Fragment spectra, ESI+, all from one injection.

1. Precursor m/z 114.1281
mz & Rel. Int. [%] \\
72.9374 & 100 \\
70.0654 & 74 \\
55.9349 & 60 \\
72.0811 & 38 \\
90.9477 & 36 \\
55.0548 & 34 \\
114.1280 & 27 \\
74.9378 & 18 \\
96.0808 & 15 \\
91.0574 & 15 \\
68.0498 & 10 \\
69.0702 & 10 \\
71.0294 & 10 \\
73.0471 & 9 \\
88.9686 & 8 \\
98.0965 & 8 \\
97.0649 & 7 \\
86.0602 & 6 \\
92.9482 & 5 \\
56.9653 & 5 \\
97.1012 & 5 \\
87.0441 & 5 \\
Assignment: Likely formula C7H15N ([M+H]+, ion C7H16N+). tR 2.0 min.

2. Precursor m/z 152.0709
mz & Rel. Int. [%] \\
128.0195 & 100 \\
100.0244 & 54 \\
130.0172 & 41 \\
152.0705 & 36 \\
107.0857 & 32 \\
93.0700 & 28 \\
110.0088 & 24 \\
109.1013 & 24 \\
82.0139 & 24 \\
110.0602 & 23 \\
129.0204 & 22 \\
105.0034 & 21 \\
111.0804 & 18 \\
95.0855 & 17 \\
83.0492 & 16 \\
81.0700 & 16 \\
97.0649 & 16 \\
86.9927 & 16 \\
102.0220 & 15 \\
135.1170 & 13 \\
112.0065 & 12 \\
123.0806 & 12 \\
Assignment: Ion formula probably C8H10NO2+. Much of the strong signal is not assigned to this ion. tR 1.7 min.

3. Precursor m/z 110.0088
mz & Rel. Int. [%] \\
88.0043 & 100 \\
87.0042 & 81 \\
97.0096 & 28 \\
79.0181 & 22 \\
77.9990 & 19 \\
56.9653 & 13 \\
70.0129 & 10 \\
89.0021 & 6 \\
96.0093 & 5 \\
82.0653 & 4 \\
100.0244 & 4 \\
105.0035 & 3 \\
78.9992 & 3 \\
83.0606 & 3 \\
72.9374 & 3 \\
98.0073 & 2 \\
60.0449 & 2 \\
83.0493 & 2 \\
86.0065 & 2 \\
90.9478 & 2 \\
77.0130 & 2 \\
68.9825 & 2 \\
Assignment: Reads as magnesium adduct ion (MgC3H4NO2+). This scan alone may not settle the call. Confidence 0.92. tR 2.0 min.

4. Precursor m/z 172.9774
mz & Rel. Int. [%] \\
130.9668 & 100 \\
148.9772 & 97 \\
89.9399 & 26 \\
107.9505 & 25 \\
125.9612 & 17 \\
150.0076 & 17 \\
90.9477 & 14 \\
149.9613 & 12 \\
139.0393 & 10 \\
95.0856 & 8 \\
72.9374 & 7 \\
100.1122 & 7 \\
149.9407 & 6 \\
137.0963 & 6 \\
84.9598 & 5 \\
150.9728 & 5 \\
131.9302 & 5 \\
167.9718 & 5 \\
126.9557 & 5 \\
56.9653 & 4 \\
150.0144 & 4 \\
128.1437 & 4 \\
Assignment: Likely inorganic or metal-containing ion. Confidence 0.80. tR 1.8 min.

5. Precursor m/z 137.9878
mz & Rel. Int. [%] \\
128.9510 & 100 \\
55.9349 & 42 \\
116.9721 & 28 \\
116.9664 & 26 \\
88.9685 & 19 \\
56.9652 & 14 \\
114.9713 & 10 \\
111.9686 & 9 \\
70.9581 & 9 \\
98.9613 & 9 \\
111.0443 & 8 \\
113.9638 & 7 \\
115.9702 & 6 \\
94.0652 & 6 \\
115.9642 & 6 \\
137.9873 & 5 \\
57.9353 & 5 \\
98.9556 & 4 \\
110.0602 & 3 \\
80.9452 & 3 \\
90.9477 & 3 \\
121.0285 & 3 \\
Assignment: Likely inorganic or metal-containing ion. Confidence 0.80. tR 1.9 min.

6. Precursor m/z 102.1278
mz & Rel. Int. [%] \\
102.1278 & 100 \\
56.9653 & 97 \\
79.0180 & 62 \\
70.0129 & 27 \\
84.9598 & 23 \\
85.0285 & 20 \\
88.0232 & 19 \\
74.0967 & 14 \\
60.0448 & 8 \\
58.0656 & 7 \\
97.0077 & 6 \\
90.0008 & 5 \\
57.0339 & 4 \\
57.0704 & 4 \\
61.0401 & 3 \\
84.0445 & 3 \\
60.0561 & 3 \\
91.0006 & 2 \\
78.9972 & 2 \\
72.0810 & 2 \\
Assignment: Likely formula C6H15N ([M+H]+, ion C6H16N+). Much of the strong signal is not assigned to this ion. tR 1.9 min.

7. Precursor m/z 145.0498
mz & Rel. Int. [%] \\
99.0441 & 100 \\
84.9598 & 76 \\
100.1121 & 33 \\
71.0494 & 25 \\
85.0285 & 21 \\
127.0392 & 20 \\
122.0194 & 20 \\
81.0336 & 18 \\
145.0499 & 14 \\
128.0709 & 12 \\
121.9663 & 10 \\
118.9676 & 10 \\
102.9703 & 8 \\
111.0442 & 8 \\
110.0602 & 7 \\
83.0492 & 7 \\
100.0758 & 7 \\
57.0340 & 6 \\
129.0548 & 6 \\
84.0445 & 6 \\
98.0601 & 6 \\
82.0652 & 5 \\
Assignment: Ion formula probably C6H9O4+. Confidence 0.88. tR 1.8 min.
Fragment ions: 57.0340 = C3H5O+ | 71.0494 = C4H7O+ | 81.0336 = C5H5O+ | 83.0492 = C5H7O+ | 85.0285 = C4H5O2+ | 99.0441 = C5H7O2+ | 127.0392 = C6H7O3+ | 145.0499 = precursor

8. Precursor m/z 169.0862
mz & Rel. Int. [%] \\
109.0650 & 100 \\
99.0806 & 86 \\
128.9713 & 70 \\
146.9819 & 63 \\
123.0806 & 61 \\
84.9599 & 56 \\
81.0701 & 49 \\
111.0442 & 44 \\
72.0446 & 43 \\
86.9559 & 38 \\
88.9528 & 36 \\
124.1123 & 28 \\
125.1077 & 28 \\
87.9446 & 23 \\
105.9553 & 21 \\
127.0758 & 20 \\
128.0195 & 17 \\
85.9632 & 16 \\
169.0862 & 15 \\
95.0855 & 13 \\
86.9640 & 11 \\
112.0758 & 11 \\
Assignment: Likely formula C9H12O3 ([M+H]+, ion C9H13O3+). Much of the strong signal is not assigned to this ion. tR 2.0 min.

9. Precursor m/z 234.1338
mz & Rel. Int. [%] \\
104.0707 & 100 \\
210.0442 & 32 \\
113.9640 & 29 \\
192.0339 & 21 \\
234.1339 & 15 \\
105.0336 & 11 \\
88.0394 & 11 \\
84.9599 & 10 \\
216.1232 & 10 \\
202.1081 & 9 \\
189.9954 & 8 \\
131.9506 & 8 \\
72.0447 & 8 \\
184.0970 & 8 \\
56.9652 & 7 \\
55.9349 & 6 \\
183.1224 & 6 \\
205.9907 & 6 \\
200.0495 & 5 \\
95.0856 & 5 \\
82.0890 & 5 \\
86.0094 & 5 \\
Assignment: [M+H]+ of C10H19NO5; a weak lead is Hopantenic acid, CC(C)(CO)C(O)C(=O)NCCCC(=O)O or something close to it. Confidence 0.58. tR 1.7 min.
Candidates for C10H19NO5 [M+H]+, with the chance of each: Hopantenic acid, CC(C)(CO)C(O)C(=O)NCCCC(=O)O 0.38 | Methyl pantothenate, COC(=O)CCNC(=O)C(O)C(C)(C)CO 0.16 | other 0.46
Fragment ions: 72.0447 = C3H6NO+ | 88.0394 = C3H6NO2+ | 95.0856 = C7H11+ | 104.0707 = C4H10NO2+ | 105.0336 = C7H5O+ | 184.0970 = C9H14NO3+ | 202.1081 = C9H16NO4+ | 216.1232 = C10H18NO4+ | 234.1339 = precursor

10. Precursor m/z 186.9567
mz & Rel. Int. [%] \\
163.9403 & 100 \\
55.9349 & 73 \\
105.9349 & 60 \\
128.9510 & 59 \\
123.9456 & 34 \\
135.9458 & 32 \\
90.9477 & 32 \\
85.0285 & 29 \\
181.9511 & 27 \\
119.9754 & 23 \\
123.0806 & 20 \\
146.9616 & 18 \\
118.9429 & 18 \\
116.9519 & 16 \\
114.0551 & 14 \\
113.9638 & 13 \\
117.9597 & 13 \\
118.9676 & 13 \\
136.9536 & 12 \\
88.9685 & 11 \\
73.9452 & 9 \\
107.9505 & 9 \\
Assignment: Likely inorganic or metal-containing ion. Confidence 0.80. tR 1.7 min.

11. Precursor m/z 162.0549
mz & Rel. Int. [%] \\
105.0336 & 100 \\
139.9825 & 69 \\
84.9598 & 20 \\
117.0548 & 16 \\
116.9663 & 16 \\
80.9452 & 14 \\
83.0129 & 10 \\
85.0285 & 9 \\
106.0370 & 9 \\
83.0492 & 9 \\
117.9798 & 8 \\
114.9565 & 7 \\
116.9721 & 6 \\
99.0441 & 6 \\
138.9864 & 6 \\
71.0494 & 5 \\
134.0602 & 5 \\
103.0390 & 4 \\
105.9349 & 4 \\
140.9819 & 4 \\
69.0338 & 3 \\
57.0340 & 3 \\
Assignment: The ion is C9H8NO2+. Much of the strong signal is not assigned to this ion. tR 1.7 min.

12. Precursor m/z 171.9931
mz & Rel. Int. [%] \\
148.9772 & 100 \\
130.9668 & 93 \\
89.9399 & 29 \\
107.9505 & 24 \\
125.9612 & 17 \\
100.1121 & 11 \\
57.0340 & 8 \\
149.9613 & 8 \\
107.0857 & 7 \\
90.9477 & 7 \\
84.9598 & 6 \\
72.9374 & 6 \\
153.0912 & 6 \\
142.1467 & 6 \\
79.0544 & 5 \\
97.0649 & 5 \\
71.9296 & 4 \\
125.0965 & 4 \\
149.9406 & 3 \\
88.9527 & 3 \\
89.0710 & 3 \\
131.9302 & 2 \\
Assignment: Likely inorganic or metal-containing ion. Confidence 0.80. tR 1.9 min.

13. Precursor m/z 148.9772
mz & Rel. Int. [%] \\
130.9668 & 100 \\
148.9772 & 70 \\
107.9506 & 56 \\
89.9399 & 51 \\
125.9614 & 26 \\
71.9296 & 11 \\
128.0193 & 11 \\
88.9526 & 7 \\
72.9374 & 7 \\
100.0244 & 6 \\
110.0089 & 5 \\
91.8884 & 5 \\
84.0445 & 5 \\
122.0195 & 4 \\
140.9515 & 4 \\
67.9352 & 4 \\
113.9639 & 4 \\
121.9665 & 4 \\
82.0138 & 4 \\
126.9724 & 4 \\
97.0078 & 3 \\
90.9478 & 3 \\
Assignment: Likely inorganic or metal-containing ion. Confidence 0.80. tR 2.0 min.

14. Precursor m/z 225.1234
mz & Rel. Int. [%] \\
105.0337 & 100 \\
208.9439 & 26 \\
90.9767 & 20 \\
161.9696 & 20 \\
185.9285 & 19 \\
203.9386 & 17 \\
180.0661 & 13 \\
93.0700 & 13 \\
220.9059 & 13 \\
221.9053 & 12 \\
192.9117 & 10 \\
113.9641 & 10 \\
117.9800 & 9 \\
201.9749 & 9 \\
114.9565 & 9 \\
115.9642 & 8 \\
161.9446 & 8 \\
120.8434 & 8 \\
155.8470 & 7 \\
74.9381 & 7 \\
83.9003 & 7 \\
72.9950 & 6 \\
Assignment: Ion formula probably C11H17N2O3+. tR 1.7 min.

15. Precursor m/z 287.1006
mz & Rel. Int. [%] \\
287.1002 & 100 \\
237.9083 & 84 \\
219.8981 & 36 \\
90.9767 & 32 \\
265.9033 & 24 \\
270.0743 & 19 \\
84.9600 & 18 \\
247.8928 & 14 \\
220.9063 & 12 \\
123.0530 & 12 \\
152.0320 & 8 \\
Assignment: The ion is C13H16N2NaO4+. This scan alone may not settle the call. Much of the strong signal is not assigned to this ion. tR 1.9 min.

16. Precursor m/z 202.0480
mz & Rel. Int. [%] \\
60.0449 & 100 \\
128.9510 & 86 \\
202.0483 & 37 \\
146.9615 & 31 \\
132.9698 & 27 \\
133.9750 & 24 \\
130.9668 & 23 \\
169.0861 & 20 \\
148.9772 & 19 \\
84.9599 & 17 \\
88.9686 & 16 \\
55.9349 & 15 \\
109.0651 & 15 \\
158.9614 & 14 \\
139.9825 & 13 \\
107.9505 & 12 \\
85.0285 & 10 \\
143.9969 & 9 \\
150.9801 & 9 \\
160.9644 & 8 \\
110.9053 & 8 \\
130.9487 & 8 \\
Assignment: Ion formula probably C9H9NNaO3+. This ion alone may not settle the call. Much of the strong signal is not assigned to this ion. tR 1.8 min.

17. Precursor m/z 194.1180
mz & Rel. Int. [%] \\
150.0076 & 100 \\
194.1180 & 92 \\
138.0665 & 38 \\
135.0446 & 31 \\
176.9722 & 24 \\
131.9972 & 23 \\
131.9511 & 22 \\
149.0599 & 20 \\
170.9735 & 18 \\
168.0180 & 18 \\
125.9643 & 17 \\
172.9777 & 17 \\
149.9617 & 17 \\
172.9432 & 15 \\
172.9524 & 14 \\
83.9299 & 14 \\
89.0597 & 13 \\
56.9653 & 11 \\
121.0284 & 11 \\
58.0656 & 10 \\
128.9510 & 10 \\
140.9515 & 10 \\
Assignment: Ion formula probably C11H16NO2+. Much of the strong signal is not assigned to this ion. tR 1.8 min.

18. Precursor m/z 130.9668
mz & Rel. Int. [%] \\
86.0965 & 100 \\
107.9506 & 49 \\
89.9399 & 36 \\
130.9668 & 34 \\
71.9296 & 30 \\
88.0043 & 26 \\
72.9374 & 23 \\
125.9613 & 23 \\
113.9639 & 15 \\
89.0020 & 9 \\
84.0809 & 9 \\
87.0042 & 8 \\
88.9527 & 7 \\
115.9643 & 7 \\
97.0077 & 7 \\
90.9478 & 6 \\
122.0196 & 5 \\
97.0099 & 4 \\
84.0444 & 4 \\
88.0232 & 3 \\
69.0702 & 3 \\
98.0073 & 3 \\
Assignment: Reads as iron adduct ion (FeC2H5NO2+). Confidence 0.97. tR 1.9 min.

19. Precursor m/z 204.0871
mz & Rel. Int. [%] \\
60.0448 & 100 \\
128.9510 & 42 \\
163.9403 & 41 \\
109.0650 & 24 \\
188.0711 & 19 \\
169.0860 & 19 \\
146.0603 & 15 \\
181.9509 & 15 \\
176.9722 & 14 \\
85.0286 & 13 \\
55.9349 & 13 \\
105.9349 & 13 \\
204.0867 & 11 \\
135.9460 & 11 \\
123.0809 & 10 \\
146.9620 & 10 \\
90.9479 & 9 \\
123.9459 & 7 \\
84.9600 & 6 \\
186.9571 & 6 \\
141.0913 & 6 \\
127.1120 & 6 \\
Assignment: The ion is C8H14NO5+. This scan alone may not settle the call. Much of the strong signal is not assigned to this ion. tR 1.9 min.

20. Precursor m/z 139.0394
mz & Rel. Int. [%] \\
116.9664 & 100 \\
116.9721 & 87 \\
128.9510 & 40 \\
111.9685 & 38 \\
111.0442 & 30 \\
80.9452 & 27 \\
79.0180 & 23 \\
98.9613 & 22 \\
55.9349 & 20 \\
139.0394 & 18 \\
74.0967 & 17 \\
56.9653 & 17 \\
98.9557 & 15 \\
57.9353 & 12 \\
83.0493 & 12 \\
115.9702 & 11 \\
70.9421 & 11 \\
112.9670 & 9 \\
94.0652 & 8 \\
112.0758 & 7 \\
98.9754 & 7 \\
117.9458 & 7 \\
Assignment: Ion formula probably C7H7O3+. This scan alone may not settle the call. Much of the strong signal is not assigned to this ion. tR 1.9 min.

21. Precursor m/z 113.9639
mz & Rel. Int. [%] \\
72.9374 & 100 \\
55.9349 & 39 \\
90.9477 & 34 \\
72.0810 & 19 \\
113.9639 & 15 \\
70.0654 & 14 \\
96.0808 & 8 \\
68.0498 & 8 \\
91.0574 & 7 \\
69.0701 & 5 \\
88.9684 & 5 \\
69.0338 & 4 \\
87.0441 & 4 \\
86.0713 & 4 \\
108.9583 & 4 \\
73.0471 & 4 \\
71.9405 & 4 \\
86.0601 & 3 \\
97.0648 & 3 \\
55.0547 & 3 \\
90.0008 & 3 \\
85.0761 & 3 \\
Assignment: Reads as iron adduct ion (FeC2H4NO+). Confidence 0.97. tR 1.8 min.

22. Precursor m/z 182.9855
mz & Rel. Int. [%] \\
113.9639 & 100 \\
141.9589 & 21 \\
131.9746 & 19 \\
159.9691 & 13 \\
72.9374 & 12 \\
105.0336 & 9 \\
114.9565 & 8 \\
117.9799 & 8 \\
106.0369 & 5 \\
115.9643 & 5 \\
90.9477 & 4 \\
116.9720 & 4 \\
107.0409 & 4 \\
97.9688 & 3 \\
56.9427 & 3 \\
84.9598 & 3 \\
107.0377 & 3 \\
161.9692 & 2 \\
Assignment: Likely inorganic or metal-containing ion. Confidence 0.80. tR 1.7 min.

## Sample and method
Sample origin: Homo sapiens
Acquired on: Q Exactive
Study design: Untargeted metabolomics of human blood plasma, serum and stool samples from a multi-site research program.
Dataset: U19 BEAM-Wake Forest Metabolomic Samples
Tags: Serum, Plasma, Fecal
